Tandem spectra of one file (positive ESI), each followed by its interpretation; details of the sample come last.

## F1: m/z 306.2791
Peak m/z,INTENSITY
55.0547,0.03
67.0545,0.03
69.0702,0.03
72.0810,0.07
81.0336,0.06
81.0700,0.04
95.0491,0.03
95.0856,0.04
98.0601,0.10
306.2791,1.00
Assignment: Tentatively the lipid FA 16:2 amide of pyrrolidine (C20H35NO, [M+H]+). Retention time: 7.0 min.
Fragment ions: m/z 306.2791 C20H36NO+ (precursor) | m/z 98.0601 C5H8NO+ | m/z 95.0856 C7H11+ | m/z 95.0491 C6H7O+ | m/z 81.0700 C6H9+ | m/z 81.0336 C5H5O+ | m/z 72.0810 C4H10N+ | m/z 69.0702 C5H9+ | m/z 67.0545 C5H7+ | m/z 55.0547 C4H7+

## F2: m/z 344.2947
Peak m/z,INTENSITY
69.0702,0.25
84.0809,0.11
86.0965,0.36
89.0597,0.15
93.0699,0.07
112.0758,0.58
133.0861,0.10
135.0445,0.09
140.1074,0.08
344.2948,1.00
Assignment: Likely the lipid FA 18:4 amide of piperidine (C23H37NO, [M+H]+). Retention time: 7.0 min.
Fragment ions: m/z 344.2948 C23H38NO+ (precursor) | m/z 140.1074 C8H14NO+ | m/z 112.0758 C6H10NO+ | m/z 93.0699 C7H9+ | m/z 86.0965 C5H12N+ | m/z 84.0809 C5H10N+ | m/z 69.0702 C5H9+

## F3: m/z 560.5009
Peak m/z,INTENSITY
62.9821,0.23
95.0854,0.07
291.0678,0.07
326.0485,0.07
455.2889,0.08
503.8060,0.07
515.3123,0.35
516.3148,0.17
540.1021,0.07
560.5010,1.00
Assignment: The ion is C34H67NNaO3+. This ion alone may not settle the call. Retention time: 7.1 min.

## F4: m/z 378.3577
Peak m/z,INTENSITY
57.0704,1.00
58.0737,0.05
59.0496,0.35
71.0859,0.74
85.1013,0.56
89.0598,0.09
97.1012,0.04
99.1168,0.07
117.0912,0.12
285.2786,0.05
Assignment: Tentatively 1-[1-(1-dodecoxypropan-2-yloxy)propan-2-yloxy]propan-2-ol, CCCCCCCCCCCCOCC(C)OCC(C)OCC(C)O or a related isomer (C21H44O4, [M+NH4]+). Likely class: Organooxygen compounds. Retention time: 7.1 min.
Ranked candidates for C21H44O4 [M+NH4]+: 1-[1-(1-dodecoxypropan-2-yloxy)propan-2-yloxy]propan-2-ol, CCCCCCCCCCCCOCC(C)OCC(C)OCC(C)O: 69% | 2-[2-(2-dodecoxypropoxy)propoxy]propan-1-ol, CCCCCCCCCCCCOC(C)COC(C)COC(C)CO: 8% | not listed: 23%
Fragment ions: m/z 285.2786 C18H37O2+ (loss of C3H11NO2) | m/z 117.0912 C6H13O2+ | m/z 99.1168 C7H15+ | m/z 97.1012 C7H13+ | m/z 85.1013 C6H13+ | m/z 71.0859 C5H11+ | m/z 59.0496 C3H7O+ | m/z 57.0704 C4H9+

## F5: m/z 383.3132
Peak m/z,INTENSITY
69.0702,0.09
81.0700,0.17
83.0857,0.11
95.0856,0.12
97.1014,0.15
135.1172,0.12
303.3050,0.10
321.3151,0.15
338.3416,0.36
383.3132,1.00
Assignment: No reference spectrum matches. No formula scored well. Small ions: 135.1172 C10H15+, 97.1014 C7H13+, 95.0856 C7H11+, 83.0857 C6H11+, 81.0700 C6H9+, 69.0702 C5H9+. Retention time: 7.1 min.

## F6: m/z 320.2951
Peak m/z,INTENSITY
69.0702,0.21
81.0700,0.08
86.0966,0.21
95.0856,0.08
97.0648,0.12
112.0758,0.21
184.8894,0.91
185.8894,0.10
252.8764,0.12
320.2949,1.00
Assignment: Ion formula probably C21H38NO+. Retention time: 7.1 min.

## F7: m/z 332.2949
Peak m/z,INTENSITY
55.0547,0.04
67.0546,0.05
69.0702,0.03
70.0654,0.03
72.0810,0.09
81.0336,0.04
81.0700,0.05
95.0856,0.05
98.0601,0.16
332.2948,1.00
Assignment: Tentatively the lipid FA 18:3 amide of pyrrolidine (C22H37NO, [M+H]+). Retention time: 7.1 min.
Fragment ions: m/z 332.2948 C22H38NO+ (precursor) | m/z 98.0601 C5H8NO+ | m/z 95.0856 C7H11+ | m/z 81.0700 C6H9+ | m/z 81.0336 C5H5O+ | m/z 72.0810 C4H10N+ | m/z 70.0654 C4H8N+ | m/z 69.0702 C5H9+ | m/z 67.0546 C5H7+ | m/z 55.0547 C4H7+

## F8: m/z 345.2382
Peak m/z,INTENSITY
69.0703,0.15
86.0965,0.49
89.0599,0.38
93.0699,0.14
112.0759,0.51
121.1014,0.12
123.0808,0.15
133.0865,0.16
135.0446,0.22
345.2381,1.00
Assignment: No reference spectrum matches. Ranked ion formulas (unconfirmed): C17H33N2O5+ 0.43. Small ions: 133.0865 C6H13O3+, 123.0808 C8H11O+, 121.1014 C9H13+, 112.0759 C6H10NO+, 93.0699 C7H9+, 89.0599 C4H9O2+, 86.0965 C5H12N+, 69.0703 C5H9+. Often a marker: 133.0865 (polyethylene glycol unit), 89.0599 (polyethylene glycol unit), 86.0965 (leucine or isoleucine immonium); isomers are possible. Retention time: 7.1 min.

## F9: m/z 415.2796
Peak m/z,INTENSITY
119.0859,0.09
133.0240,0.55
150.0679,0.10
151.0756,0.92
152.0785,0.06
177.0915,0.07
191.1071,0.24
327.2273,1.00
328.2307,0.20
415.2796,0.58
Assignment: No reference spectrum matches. No formula scored well. Small ions: 151.0756 C9H11O2+, 119.0859 C9H11+. Retention time: 7.1 min.

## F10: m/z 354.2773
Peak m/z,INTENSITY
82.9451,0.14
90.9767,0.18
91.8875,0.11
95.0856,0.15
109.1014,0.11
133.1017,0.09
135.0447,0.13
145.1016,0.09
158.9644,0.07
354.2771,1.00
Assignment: The ion is C22H37NNaO+. This ion alone may not settle the call. Retention time: 7.1 min.

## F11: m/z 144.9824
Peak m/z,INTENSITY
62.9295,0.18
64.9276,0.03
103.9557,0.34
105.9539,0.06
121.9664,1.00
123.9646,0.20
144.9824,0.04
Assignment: Reads as inorganic or metal-containing ion. Retention time: 7.2 min.

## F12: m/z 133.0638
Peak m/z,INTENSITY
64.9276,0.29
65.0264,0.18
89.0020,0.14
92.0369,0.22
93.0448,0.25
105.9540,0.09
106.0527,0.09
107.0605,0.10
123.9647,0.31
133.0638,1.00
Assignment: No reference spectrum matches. No formula scored well. Neutral losses: HCN to 106.0527. Small ions: 93.0448 C5H5N2+. Retention time: 7.2 min.

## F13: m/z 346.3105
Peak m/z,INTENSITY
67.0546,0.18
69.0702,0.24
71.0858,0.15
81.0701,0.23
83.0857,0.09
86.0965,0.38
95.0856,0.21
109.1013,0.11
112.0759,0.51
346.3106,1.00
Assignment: Likely formula C23H39NO ([M+H]+, ion C23H40NO+). Retention time: 7.2 min.
Fragment ions: m/z 346.3106 C23H40NO+ (precursor) | m/z 112.0759 C6H10NO+ | m/z 109.1013 C8H13+ | m/z 95.0856 C7H11+ | m/z 86.0965 C5H12N+ | m/z 83.0857 C6H11+ | m/z 81.0701 C6H9+ | m/z 71.0858 C5H11+ | m/z 69.0702 C5H9+ | m/z 67.0546 C5H7+

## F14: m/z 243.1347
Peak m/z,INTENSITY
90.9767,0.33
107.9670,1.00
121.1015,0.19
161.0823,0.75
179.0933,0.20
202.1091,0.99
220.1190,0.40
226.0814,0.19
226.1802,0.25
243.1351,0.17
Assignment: Ion formula probably C12H15N6+. This ion alone may not settle the call. Some main peaks are unassigned, so the spectrum may be mixed. Retention time: 7.2 min.

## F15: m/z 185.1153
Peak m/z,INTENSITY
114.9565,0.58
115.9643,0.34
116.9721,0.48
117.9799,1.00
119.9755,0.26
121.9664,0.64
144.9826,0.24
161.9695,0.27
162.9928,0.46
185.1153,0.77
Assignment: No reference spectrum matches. No formula scored well. Retention time: 7.2 min.

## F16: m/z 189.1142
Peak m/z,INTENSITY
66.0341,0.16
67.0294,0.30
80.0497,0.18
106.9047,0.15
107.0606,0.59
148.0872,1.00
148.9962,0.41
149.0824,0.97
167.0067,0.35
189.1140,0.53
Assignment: Ion formula probably C10H13N4+. Retention time: 7.2 min.
Fragment ions: m/z 189.1140 C10H13N4+ (precursor) | m/z 149.0824 C7H9N4+ (loss of C3H4) | m/z 148.0872 C8H10N3+ (loss of C2H3N) | m/z 107.0606 C6H7N2+ (loss of C4H6N2) | m/z 80.0497 C5H6N+ | m/z 67.0294 C3H3N2+ | m/z 66.0341 C4H4N+

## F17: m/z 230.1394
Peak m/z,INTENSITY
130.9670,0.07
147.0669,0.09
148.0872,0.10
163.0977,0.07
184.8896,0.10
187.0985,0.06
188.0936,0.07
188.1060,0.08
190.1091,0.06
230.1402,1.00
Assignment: Ion formula probably C12H16N5+. A better scan would help confirm this. Retention time: 7.2 min.
Fragment ions: m/z 230.1402 C12H16N5+ (precursor) | m/z 190.1091 C9H12N5+ (loss of C3H4) | m/z 188.1060 C10H12N4+• | m/z 188.0936 C9H10N5+ (loss of C3H6) | m/z 187.0985 C10H11N4+ (loss of C2H5N) | m/z 163.0977 C8H11N4+ (loss of C4H5N) | m/z 148.0872 C8H10N3+ (loss of C4H6N2) | m/z 147.0669 C7H7N4+ (loss of C5H9N)

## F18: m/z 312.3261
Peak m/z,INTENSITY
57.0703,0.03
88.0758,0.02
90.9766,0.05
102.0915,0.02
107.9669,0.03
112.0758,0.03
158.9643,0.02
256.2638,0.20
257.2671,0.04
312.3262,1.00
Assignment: Likely formula C20H41NO ([M+H]+, ion C20H42NO+). Retention time: 7.2 min.
Ranked candidates for C20H41NO [M+H]+: N-butylhexadecanamide, CCCCCCCCCCCCCCCC(=O)NCCCC: 38% | not listed: 62%
Fragment ions: m/z 312.3262 C20H42NO+ (precursor) | m/z 256.2638 C16H34NO+ (loss of C4H8) | m/z 102.0915 C5H12NO+ | m/z 88.0758 C4H10NO+ | m/z 57.0703 C4H9+

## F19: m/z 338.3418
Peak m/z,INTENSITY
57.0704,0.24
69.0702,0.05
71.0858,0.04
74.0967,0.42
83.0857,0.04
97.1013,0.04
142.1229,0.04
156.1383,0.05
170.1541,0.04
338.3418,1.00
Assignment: Likely formula C22H43NO ([M+H]+, ion C22H44NO+). Retention time: 7.3 min.
Fragment ions: m/z 338.3418 C22H44NO+ (precursor) | m/z 170.1541 C10H20NO+ | m/z 156.1383 C9H18NO+ | m/z 142.1229 C8H16NO+ | m/z 97.1013 C7H13+ | m/z 83.0857 C6H11+ | m/z 74.0967 C4H12N+ | m/z 71.0858 C5H11+ | m/z 69.0702 C5H9+ | m/z 57.0704 C4H9+

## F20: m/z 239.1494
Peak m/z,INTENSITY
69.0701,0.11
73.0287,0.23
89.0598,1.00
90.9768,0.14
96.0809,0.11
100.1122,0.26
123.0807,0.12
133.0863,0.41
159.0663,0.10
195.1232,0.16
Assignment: Ion formula probably C10H23O6+. Retention time: 7.3 min.
Ranked candidates for C10H22O6 [M+H]+: pentaethylene glycol, OCCOCCOCCOCCOCCO: 22% | not listed: 78%
Fragment ions: m/z 195.1232 C8H19O5+ (loss of C2H4O) | m/z 159.0663 C7H11O4+ (loss of C3H12O2) | m/z 133.0863 C6H13O3+ | m/z 123.0807 C8H11O+ | m/z 89.0598 C4H9O2+ | m/z 73.0287 C3H5O2+ | m/z 69.0701 C5H9+

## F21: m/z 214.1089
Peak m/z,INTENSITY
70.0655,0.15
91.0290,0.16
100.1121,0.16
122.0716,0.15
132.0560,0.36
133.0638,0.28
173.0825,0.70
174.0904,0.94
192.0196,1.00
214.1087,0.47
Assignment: Ion formula probably C11H12N5+. Retention time: 7.3 min.
Fragment ions: m/z 214.1087 C11H12N5+ (precursor) | m/z 174.0904 C9H10N4+• | m/z 173.0825 C9H9N4+ (loss of C2H3N) | m/z 133.0638 C7H7N3+• | m/z 132.0560 C7H6N3+ (loss of C4H6N2) | m/z 122.0716 C6H8N3+ (loss of C5H4N2) | m/z 91.0290 C5H3N2+ | m/z 70.0655 C4H8N+

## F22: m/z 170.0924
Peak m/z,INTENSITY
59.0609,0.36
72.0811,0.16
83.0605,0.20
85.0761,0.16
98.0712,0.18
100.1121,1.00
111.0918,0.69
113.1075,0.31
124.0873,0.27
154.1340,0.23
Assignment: Likely formula C7H11N3O2 ([M+H]+, ion C7H12N3O2+). Retention time: 7.3 min.
Ranked candidates: 1-Methyl-L-histidine, Cn1cnc(CC(N)C(=O)O)c1 as [M+H]+: 6% | 3-methylhistidine, C[n+]1c[nH]cc1CC(N)C(=O)O as [M+H]+: 6% | 2-(1H-imidazol-5-ylmethylamino)propanoic acid, CC(NCc1cnc[nH]1)C(=O)O as [M+H]+: 4% | not listed: 84%
Fragment ions: m/z 124.0873 C6H10N3+ (loss of CH2O2) | m/z 111.0918 C6H11N2+ (loss of CHNO2) | m/z 98.0712 C4H8N3+ (loss of C3H4O2) | m/z 85.0761 C4H9N2+ (loss of C3H3NO2) | m/z 83.0605 C4H7N2+ (loss of C3H5NO2) | m/z 72.0811 C4H10N+ (loss of C3H2N2O2) | m/z 59.0609 C2H7N2+

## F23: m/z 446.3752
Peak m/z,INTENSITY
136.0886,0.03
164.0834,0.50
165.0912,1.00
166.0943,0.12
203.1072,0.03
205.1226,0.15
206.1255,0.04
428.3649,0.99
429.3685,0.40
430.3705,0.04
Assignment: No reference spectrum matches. Ranked ion formulas (unconfirmed): C26H53ClNO2+ 0.13. Neutral losses: H2O to 428.3649. Small ions: 165.0912 C10H13O2+. Retention time: 7.4 min.

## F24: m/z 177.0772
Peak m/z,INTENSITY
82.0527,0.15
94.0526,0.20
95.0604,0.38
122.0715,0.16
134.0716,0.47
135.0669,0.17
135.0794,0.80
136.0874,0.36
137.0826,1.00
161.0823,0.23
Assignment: Ion formula probably C8H9N4O+. Retention time: 7.4 min.
Fragment ions: m/z 135.0794 C7H9N3+• | m/z 135.0669 C6H7N4+ (loss of C2H2O) | m/z 134.0716 C7H8N3+ (loss of HNCO) | m/z 122.0715 C6H8N3+ (loss of C2HNO) | m/z 95.0604 C5H7N2+ (loss of C3H2N2O) | m/z 94.0526 C5H6N2+•

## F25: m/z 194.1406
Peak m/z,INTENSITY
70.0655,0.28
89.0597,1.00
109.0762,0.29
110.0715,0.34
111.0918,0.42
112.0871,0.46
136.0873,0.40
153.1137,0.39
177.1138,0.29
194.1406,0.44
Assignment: The ion is C9H16N5+. A better scan would help confirm this. Retention time: 7.4 min.
Fragment ions: m/z 194.1406 C9H16N5+ (precursor) | m/z 153.1137 C7H13N4+ (loss of C2H3N) | m/z 136.0873 C7H10N3+ (loss of C2H6N2) | m/z 112.0871 C5H10N3+ (loss of C4H6N2) | m/z 111.0918 C6H11N2+ (loss of C3H5N3) | m/z 110.0715 C5H8N3+ (loss of C4H8N2) | m/z 109.0762 C6H9N2+ (loss of C3H7N3) | m/z 70.0655 C4H8N+

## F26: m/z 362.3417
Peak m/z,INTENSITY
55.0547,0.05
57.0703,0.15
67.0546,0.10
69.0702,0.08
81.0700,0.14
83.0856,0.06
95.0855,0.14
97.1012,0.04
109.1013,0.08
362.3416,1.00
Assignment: Likely formula C24H43NO ([M+H]+, ion C24H44NO+). Retention time: 7.4 min.
Fragment ions: m/z 362.3416 C24H44NO+ (precursor) | m/z 109.1013 C8H13+ | m/z 97.1012 C7H13+ | m/z 95.0855 C7H11+ | m/z 83.0856 C6H11+ | m/z 81.0700 C6H9+ | m/z 69.0702 C5H9+ | m/z 67.0546 C5H7+ | m/z 57.0703 C4H9+ | m/z 55.0547 C4H7+

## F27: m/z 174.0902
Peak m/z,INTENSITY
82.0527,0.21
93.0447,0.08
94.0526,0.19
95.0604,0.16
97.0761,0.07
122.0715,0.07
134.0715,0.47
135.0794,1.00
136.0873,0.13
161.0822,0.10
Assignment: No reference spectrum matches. No formula scored well. Small ions: 161.0822 C8H9N4+, 134.0715 C7H8N3+, 97.0761 C5H9N2+. Retention time: 7.4 min.

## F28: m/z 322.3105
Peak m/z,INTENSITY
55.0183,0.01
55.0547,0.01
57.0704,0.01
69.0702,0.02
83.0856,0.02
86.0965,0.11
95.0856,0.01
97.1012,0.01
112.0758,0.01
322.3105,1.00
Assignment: Tentatively the lipid FA 16:1 amide of piperidine (C21H39NO, [M+H]+). Retention time: 7.5 min.
Fragment ions: m/z 322.3105 C21H40NO+ (precursor) | m/z 112.0758 C6H10NO+ | m/z 97.1012 C7H13+ | m/z 95.0856 C7H11+ | m/z 86.0965 C5H12N+ | m/z 83.0856 C6H11+ | m/z 69.0702 C5H9+ | m/z 57.0704 C4H9+ | m/z 55.0547 C4H7+ | m/z 55.0183 C3H3O+

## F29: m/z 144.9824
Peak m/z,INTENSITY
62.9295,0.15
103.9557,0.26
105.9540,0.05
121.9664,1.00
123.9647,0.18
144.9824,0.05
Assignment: Reads as inorganic or metal-containing ion. Retention time: 7.5 min.

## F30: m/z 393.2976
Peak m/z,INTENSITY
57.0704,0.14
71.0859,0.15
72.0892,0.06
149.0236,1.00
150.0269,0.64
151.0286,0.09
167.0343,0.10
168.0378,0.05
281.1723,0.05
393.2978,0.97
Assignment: The ion is C22H42NaO4+. Retention time: 7.5 min.

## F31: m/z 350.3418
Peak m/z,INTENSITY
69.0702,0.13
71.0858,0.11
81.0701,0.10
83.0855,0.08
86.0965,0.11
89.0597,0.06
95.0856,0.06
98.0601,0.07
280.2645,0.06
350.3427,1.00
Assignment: Likely formula C23H43NO ([M+H]+, ion C23H44NO+). Retention time: 7.6 min.
Ranked candidates for C23H43NO [M+H]+: N-cyclopentyloctadec-9-enamide, CCCCCCCCC=CCCCCCCCC(=O)NC1CCCC1: 10% | not listed: 90%
Fragment ions: m/z 350.3427 C23H44NO+ (precursor) | m/z 280.2645 C18H34NO+ (loss of C5H10) | m/z 98.0601 C5H8NO+ | m/z 95.0856 C7H11+ | m/z 86.0965 C5H12N+ | m/z 83.0855 C6H11+ | m/z 81.0701 C6H9+ | m/z 71.0858 C5H11+ | m/z 69.0702 C5H9+

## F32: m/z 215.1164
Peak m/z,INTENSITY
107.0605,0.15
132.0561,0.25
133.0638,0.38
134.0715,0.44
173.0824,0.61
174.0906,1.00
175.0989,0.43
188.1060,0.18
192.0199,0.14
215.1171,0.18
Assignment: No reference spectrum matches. No formula scored well. Neutral losses: HCN to 188.1060. Small ions: 173.0824 C9H9N4+, 107.0605 C6H7N2+. Retention time: 7.6 min.

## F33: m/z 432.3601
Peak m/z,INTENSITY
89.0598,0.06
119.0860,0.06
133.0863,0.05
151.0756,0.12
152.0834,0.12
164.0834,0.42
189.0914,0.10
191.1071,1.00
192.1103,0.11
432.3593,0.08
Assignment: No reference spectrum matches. Ranked ion formulas (unconfirmed): C24H51NO3P+ 0.19. Small ions: 151.0756 C9H11O2+, 119.0860 C9H11+, 89.0598 C4H9O2+. Retention time: 7.6 min.

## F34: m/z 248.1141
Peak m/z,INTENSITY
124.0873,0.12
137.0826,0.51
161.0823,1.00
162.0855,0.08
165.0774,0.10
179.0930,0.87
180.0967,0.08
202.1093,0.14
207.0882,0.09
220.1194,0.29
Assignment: Ion formula probably C11H14N5O2+. Retention time: 7.6 min.
Fragment ions: m/z 220.1194 C10H14N5O+ (loss of CO) | m/z 207.0882 C9H11N4O2+ (loss of C2H3N) | m/z 202.1093 C10H12N5+ (loss of CH2O2) | m/z 179.0930 C8H11N4O+ (loss of C3H3NO) | m/z 165.0774 C7H9N4O+ (loss of C4H5NO) | m/z 161.0823 C8H9N4+ (loss of C3H5NO2) | m/z 137.0826 C6H9N4+ | m/z 124.0873 C6H10N3+

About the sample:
Species: Homo sapiens
Mass spectrometer: Q Exactive
Study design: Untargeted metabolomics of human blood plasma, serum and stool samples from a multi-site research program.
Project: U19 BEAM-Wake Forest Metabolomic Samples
Tags: Serum, Plasma, Fecal
